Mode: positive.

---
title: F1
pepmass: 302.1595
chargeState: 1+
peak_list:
- [74.0968, 146, "C4H12N+"]
- [95.0493, 119, "C6H7O+"]
- [99.0443, 161, "C5H7O2+"]
- [107.0493, 999, "C7H7O+"]
- [107.0859, 101, "C8H11+"]
- [181.0864, 213, "C10H13O3+"]
- [209.0813, 88, "C11H13O4+ (loss of C3H11NO2)"]
- [241.1070, 400, "C12H17O5+ (loss of C2H7NO)"]
- [249.1123, 91, "C14H17O4+ (loss of 2 H2O + NH3)"]
- [269.1026, 87]
Tentative composition C14H24NO6+. Confidence 0.81. RT 1.5 min.

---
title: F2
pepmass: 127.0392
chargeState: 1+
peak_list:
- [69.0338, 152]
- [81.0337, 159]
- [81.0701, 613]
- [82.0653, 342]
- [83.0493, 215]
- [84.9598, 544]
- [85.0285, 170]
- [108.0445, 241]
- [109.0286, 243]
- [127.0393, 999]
Tentative composition C6H7O3+. A better scan would help confirm this. RT 1.4 min.

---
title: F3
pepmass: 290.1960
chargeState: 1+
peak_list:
- [88.0757, 452, "C4H10NO+"]
- [99.0442, 300, "C5H7O2+"]
- [123.0806, 412]
- [139.0395, 382, "C7H7O3+"]
- [151.0756, 488, "C9H11O2+"]
- [209.1173, 359, "C12H17O3+ (loss of C2H11NO2)"]
- [237.1118, 447]
- [250.8807, 396]
- [255.1227, 324]
- [268.8914, 999]
Tentative composition C14H28NO5+. A better scan would help confirm this. Confidence 0.79. RT 1.5 min.

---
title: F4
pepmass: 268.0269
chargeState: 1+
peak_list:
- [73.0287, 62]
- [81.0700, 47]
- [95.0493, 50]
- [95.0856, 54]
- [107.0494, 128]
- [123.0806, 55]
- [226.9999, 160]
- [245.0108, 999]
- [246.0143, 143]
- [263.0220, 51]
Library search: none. No confident formula. Fragments with one fitting formula: 107.0494 C7H7O+, 73.0287 C3H5O2+. RT 1.4 min.

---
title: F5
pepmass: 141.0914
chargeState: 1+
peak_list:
- [56.9427, 149]
- [72.9374, 326]
- [81.0700, 402, "C6H9+ (loss of C2H4O2)"]
- [85.0285, 192, "C4H5O2+ (loss of C4H8)"]
- [90.9477, 159]
- [95.0856, 298, "C7H11+ (loss of CH2O2)"]
- [97.0649, 728, "C6H9O+ (loss of C2H4O)"]
- [113.9639, 999]
- [123.0806, 185]
- [131.9745, 149]
The ion is C8H13O2+. Confidence 1.00. RT 1.5 min.
Structure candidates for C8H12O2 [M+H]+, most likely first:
0.23 ethenyl hex-2-enoate, C=COC(=O)C=CCCC
0.07 6-ethenoxyhex-1-en-3-one, C=COCCCC(=O)C=C
0.05 CCCC=CC(=O)CC=O (in silico)
0.04 5-oxooct-6-enal, CC=CC(=O)CCCC=O
0.04 ethenyl 4-methylpent-2-enoate, C=COC(=O)C=CC(C)C
0.57 none of these

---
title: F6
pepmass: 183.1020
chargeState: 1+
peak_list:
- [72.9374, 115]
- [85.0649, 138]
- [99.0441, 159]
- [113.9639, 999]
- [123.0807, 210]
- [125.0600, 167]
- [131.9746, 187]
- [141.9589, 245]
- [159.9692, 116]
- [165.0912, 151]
Likely formula C10H14O3 ([M+H]+, ion C10H15O3+). Some main peaks are unassigned, so the spectrum may be mixed. RT 1.4 min.

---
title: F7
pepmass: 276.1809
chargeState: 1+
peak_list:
- [74.0967, 966, "C4H12N+"]
- [95.0491, 334, "C6H7O+"]
- [99.0440, 598, "C5H7O2+"]
- [101.0600, 340, "C5H9O2+"]
- [149.0963, 618, "C10H13O+"]
- [155.0701, 337]
- [195.1019, 381, "C11H15O3+ (loss of C2H11NO2)"]
- [207.1383, 999]
- [225.1486, 617]
- [241.1072, 517]
Tentative composition C13H26NO5+. A better scan would help confirm this. Confidence 0.78. RT 1.5 min.

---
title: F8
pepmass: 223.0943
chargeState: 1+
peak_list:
- [95.0492, 54, "C6H7O+"]
- [99.0441, 60, "C5H7O2+"]
- [121.0650, 51, "C8H9O+"]
- [123.0806, 53]
- [141.9589, 61]
- [155.9749, 79]
- [177.0911, 75]
- [177.9567, 52]
- [200.9730, 51]
- [223.0942, 999, "precursor"]
Likely formula C10H16O4 ([M+Na]+, ion C10H16NaO4+). Confidence 0.74. RT 1.5 min.

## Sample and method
Organism: Homo sapiens
Acquired on: Q Exactive
Study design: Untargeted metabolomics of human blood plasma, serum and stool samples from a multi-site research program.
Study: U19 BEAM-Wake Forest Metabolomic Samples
Keywords: Serum, Plasma, Fecal
MassIVE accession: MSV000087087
